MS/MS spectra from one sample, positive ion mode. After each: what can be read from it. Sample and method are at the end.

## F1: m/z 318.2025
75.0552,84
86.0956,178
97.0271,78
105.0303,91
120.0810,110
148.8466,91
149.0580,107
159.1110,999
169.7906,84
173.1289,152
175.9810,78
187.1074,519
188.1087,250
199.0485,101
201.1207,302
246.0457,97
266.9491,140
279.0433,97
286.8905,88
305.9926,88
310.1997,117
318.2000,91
Tentative composition C14H28N3O5+. A better scan would help confirm this. Much of the strong signal is not assigned to this ion. Elutes at 121 s.

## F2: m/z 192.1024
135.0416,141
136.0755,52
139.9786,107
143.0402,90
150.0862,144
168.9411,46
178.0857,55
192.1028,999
Tentative composition C11H14NO2+. Elutes at 125 s.

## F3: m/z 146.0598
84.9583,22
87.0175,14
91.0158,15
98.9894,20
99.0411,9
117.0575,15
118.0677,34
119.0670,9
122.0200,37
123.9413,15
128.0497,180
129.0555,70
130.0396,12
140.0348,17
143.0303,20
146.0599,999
The ion is C9H8NO+. A better scan would help confirm this. Elutes at 130 s.

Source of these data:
Sample origin: Homo sapiens
MS platform: impact
Clinical group: healthy
Time: day 2
Extract: ethanol-water (9:1)
Method: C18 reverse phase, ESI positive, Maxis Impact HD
Material: feces
Study: Malawi Legume Study
